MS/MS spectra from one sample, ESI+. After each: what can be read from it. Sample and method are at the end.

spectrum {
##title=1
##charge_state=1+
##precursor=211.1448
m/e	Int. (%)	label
211.1448	100	C11H19N2O2+ (precursor)
70.0660	23	C4H8N+
183.1492	18	C10H19N2O+
91.0549	18	C7H7+
86.0969	17	C5H12N+
128.9509	15
115.8376	6
120.9482	6
67.0297	5	C3H3N2+
}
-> Tentatively Cyclo(proline-leucine), CC(C)CC1NC(=O)C2CCCN2C1=O or a related isomer (C11H18N2O2, [M+H]+). Class: Carboxylic acids and derivatives. RT = 69.4 min.
Candidates for C11H18N2O2 [M+H]+, with the chance of each: Cyclo(proline-leucine), CC(C)CC1NC(=O)C2CCCN2C1=O (0.61) | CCCCC1NC(=O)C2CCCN2C1=O (0.07) | other (0.32)

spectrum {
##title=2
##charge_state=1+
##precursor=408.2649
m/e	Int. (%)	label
408.2646	100	C25H34N3O2+ (precursor)
376.2380	52	C24H30N3O+
161.0709	40	C9H9N2O+
393.2383	6
91.8832	5
175.0871	5	C10H11N2O+
222.8305	4
94.9061	3
}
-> Likely formula C25H33N3O2 ([M+H]+, ion C25H34N3O2+). This scan alone may not settle the call. RT = 69.5 min.
Candidates for C25H33N3O2 [M+H]+, with the chance of each: Premarineosin A, COC1=CC(c2ccc[nH]2)=NC12OC(C)CC1CCCCCCCc3ccc([nH]3)C12 (0.27) | COC1=CC(c2ccc[nH]2)=NC1=Cc1ccc(CCCCCCCCCC(C)=O)[nH]1 (0.05) | other (0.68)

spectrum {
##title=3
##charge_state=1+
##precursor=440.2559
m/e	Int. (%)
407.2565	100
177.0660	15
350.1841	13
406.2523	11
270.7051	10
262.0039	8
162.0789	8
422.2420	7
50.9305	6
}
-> Candidate ion formulas, none certain: C25H34N3O4+ (score 0.57, explains 48%). Top candidate: [M+H]+ of C25H33N3O4. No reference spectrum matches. RT = 69.4 min

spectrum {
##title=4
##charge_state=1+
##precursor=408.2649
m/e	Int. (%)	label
408.2646	100	C25H34N3O2+ (precursor)
376.2380	49	C24H30N3O+
161.0709	37	C9H9N2O+
393.2416	8	C24H31N3O2+•
175.0869	4	C10H11N2O+
352.8957	3
95.8754	3
97.0709	3
94.1128	3
}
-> Likely formula C25H33N3O2 ([M+H]+, ion C25H34N3O2+). This scan alone may not settle the call. RT = 69.5 min.
Candidates for C25H33N3O2 [M+H]+, with the chance of each: Premarineosin A, COC1=CC(c2ccc[nH]2)=NC12OC(C)CC1CCCCCCCc3ccc([nH]3)C12 (0.27) | COC1=CC(c2ccc[nH]2)=NC1=Cc1ccc(CCCCCCCCCC(C)=O)[nH]1 (0.05) | other (0.68)

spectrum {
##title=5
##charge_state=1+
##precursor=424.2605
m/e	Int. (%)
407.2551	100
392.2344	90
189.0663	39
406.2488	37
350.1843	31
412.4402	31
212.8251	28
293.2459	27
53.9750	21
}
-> Ion formula probably C25H34N3O3+. RT = 69.4 min

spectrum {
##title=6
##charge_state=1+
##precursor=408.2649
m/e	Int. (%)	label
408.2645	100	C25H34N3O2+ (precursor)
376.2378	61	C24H30N3O+
161.0708	42	C9H9N2O+
91.8763	7
393.2388	6
268.1082	6	C15H14N3O2+
391.2389	6	C25H31N2O2+
329.0099	4
334.1551	3
}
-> Ion formula probably C25H34N3O2+. This scan alone may not settle the call. RT = 69.4 min.
Candidates for C25H33N3O2 [M+H]+, with the chance of each: Premarineosin A, COC1=CC(c2ccc[nH]2)=NC12OC(C)CC1CCCCCCCc3ccc([nH]3)C12 (0.27) | COC1=CC(c2ccc[nH]2)=NC1=Cc1ccc(CCCCCCCCCC(C)=O)[nH]1 (0.05) | other (0.68)

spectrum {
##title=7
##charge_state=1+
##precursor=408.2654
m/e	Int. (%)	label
408.2644	100	C25H34N3O2+ (precursor)
376.2383	53	C24H30N3O+
161.0707	42	C9H9N2O+
393.2387	7
175.0865	5	C10H11N2O+
186.0004	4
287.1964	4
265.1709	4	C18H21N2+
105.0247	3
86.8747	3
}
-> Likely formula C25H33N3O2 ([M+H]+, ion C25H34N3O2+). This scan alone may not settle the call. RT = 69.4 min.
Candidates for C25H33N3O2 [M+H]+, with the chance of each: Premarineosin A, COC1=CC(c2ccc[nH]2)=NC12OC(C)CC1CCCCCCCc3ccc([nH]3)C12 (0.27) | COC1=CC(c2ccc[nH]2)=NC1=Cc1ccc(CCCCCCCCCC(C)=O)[nH]1 (0.05) | other (0.68)

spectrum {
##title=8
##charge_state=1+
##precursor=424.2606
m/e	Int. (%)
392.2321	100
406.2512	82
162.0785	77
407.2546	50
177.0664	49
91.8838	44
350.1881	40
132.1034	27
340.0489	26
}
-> Ion formula probably C25H34N3O3+. This scan alone may not settle the call. RT = 69.4 min

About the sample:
Species: Streptomyces coelicolor
Acquired on: Diones UltiMate 3000
Preparation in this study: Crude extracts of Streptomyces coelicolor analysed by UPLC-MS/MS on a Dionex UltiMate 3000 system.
Project: Streptomyces data August 2019
Keywords: Streptomyces
